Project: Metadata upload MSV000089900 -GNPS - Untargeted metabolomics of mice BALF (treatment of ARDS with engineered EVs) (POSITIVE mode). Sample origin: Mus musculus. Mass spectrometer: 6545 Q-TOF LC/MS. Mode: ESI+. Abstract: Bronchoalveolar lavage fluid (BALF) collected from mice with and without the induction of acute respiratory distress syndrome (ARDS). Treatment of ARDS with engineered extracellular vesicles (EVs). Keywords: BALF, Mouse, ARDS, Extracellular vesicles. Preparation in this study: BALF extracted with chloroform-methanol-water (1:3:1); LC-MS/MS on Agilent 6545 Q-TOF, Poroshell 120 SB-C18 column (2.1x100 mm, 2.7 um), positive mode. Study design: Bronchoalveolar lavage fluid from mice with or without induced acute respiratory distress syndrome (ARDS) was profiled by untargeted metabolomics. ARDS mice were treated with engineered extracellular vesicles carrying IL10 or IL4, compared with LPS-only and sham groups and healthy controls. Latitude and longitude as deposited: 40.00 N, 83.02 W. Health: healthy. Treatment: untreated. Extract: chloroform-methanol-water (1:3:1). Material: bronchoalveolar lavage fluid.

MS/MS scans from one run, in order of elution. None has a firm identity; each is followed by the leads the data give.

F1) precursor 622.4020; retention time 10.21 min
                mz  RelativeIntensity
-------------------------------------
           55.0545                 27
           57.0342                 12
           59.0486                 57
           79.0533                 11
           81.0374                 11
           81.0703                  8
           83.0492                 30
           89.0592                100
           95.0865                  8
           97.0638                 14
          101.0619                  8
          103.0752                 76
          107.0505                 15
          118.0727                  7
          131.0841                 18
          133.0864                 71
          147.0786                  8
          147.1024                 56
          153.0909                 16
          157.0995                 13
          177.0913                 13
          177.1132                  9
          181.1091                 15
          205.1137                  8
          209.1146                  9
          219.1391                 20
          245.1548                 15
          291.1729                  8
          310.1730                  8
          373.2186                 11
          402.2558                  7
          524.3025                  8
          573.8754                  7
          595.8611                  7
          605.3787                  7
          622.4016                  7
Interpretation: [M+NH4]+ of C27H56O14, probably COCCOCCOCCOCCOCCOCCOCCOCCOCCOCCOCCOCCOCCO. Estimated probability 0.71.
Ranked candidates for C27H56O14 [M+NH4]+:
- COCCOCCOCCOCCOCCOCCOCCOCCOCCOCCOCCOCCOCCO, p=0.71
- other, p=0.29
Peak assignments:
- 55.0545 C4H7+
- 57.0342 C3H5O+
- 59.0486 C3H7O+
- 81.0703 C6H9+
- 83.0492 C5H7O+
- 89.0592 C4H9O2+
- 95.0865 C7H11+
- 103.0752 C5H11O2+ from *CCOCCOC
- 133.0864 C6H13O3+
- 147.1024 C7H15O3+ from *CCOCCOCCOC
- 153.0909 C9H13O2+
- 177.0913 C11H13O2+
- 177.1132 C8H17O4+
- 181.1091 C10H15NO2+•
- 219.1391 C14H19O2+
- 245.1548 C16H21O2+
- 622.4016 C27H60NO14+ (precursor)

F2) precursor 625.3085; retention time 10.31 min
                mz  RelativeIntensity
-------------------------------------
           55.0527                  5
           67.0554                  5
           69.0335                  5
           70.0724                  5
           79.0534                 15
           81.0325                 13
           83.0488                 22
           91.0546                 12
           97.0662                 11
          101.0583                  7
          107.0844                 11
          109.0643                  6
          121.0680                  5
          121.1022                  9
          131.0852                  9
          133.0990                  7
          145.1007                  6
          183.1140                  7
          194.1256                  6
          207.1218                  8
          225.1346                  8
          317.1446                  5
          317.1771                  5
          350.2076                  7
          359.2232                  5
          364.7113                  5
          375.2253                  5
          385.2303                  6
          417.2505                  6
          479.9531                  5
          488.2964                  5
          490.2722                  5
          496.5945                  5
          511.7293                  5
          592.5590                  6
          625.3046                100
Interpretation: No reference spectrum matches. No formula scored well.

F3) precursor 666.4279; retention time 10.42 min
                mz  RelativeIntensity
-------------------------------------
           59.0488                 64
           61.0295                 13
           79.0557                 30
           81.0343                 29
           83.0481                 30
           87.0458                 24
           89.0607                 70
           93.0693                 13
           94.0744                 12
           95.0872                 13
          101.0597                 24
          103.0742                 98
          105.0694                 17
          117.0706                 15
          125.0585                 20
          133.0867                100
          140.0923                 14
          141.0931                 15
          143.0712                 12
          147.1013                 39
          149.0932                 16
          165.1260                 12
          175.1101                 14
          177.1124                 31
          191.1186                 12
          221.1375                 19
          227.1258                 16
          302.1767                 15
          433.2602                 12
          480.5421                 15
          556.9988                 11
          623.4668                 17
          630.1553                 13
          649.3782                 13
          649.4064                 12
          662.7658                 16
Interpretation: Tentative composition C29H64NO15+.
